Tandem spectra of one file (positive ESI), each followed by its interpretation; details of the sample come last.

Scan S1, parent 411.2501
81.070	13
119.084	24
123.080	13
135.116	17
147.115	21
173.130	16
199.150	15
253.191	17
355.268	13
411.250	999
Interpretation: Ion formula probably C24H36NaO4+. RT = 5.7 min.
Peaks: m/z 81.070 C6H9+; m/z 119.084 C9H11+; m/z 123.080 C8H11O+; m/z 135.116 C10H15+; m/z 147.115 C11H15+; m/z 411.250 precursor
Chance of each structure for C24H36O4 [M+Na]+: 28-Acetoxy-15alpha-hydroxymansumbinone, CC(=O)OCC1(C)C(=O)CCC2(C)C1CCC1(C)C2CCC2C=CC(O)C21C: 11%; none of these: 89%

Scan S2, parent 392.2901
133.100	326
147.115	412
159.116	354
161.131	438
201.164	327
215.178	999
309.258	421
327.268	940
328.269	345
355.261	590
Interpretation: By mass alone: 161.131 C12H17+, 159.116 C12H15+, 147.115 C11H15+, 133.100 C10H13+. RT = 5.4 min

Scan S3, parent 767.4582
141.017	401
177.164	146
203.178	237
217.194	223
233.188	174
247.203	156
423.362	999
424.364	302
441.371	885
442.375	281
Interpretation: Composition C41H67O13+; not identified further. RT = 5.5 min.
Peaks: m/z 141.017 C6H5O4+; m/z 203.178 C15H23+; m/z 217.194 C16H25+; m/z 233.188 C16H25O+; m/z 247.203 C17H27O+; m/z 441.371 C30H49O2+

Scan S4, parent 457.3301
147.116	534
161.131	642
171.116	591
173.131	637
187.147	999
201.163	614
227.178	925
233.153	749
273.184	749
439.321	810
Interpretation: Likely formula C29H44O4 ([M+H]+, ion C29H45O4+). RT = 5.6 min.
Peaks: m/z 147.116 C11H15+; m/z 161.131 C12H17+; m/z 171.116 C13H15+; m/z 173.131 C13H17+; m/z 187.147 C14H19+; m/z 201.163 C15H21+; m/z 227.178 C17H23+; m/z 233.153 C15H21O2+; m/z 273.184 C18H25O2+ (loss of C11H20O2)
Chance of each structure for C29H44O4 [M+H]+: 30-Norhederagenin, C=C1CCC2(C(=O)O)CCC3(C)C(=CCC4C5(C)CCC(O)C(C)(CO)C5CCC43C)C2C1: 17%; none of these: 83%

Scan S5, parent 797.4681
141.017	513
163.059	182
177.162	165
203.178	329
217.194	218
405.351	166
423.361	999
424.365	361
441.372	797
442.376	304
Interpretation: [M+H]+ of C42H68O14; a weak lead is Soyasaponin III, CC1(C)CC(O)C2(C)CCC3(C)C(=CCC4C5(C)CCC(OC6OC(C(=O)O)C(O)C(O)C6OC6OC(CO)C(O)C(O)C6O)C(C)(CO)C5CCC43C)C2C1 or something close to it. RT = 5.4 min.
Peaks: m/z 141.017 C6H5O4+; m/z 163.059 C6H11O5+; m/z 177.162 C13H21+; m/z 203.178 C15H23+; m/z 217.194 C16H25+; m/z 405.351 C23H49O5+; m/z 423.361 C30H47O+; m/z 441.372 C30H49O2+
Chance of each structure for C42H68O14 [M+H]+: Soyasaponin III, CC1(C)CC(O)C2(C)CCC3(C)C(=CCC4C5(C)CCC(OC6OC(C(=O)O)C(O)C(O)C6OC6OC(CO)C(O)C(O)C6O)C(C)(CO)C5CCC43C)C2C1: 69%; CC1(C)CC2C3=CCC4C5(C)CCC(OC6OC(C(=O)O)C(O)C(O)C6OC6OC(CO)C(O)C(O)C6O)C(C)(CO)C5CCC4(C)C3(C)CCC2(C)CC1O: 7%; none of these: 24%

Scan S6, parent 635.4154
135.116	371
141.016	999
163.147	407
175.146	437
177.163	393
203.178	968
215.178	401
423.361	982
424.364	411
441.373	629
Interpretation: Likely formula C36H58O9 ([M+H]+, ion C36H59O9+). RT = 5.8 min.
Peaks: m/z 135.116 C10H15+; m/z 141.016 C6H5O4+; m/z 163.147 C12H19+; m/z 175.146 C13H19+; m/z 177.163 C13H21+; m/z 203.178 C15H23+; m/z 215.178 C16H23+; m/z 423.361 C30H47O+
Chance of each structure for C36H58O9 [M+H]+: soyasapogenol B 3-O-beta-glucuronide, CC1(C)CC(O)C2(C)CCC3(C)C(=CCC4C5(C)CCC(OC6OC(C(=O)O)C(O)C(O)C6O)C(C)(CO)C5CCC43C)C2C1: 17%; none of these: 83%

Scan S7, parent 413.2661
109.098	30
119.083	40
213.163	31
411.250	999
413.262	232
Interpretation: Composition C24H38NaO4+; not identified further. A better scan would help confirm this. RT = 5.6 min

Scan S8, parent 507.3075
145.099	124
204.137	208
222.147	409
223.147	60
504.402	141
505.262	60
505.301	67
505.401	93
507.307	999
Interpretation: Composition C30H44NaO5+; not identified further. This ion alone may not settle the call. RT = 5.9 min

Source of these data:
Source: Mus musculus
Mass spectrometer: maXis
Run details: sex: female; extract: 50% methanol; method: C18 reverse phase, positive ESI, Bruker maXis Impact; treatment: Salmonella infection; time: day 15; material: feces; health: healthy
Study: SEED - Mouse Fecal Samples
Repository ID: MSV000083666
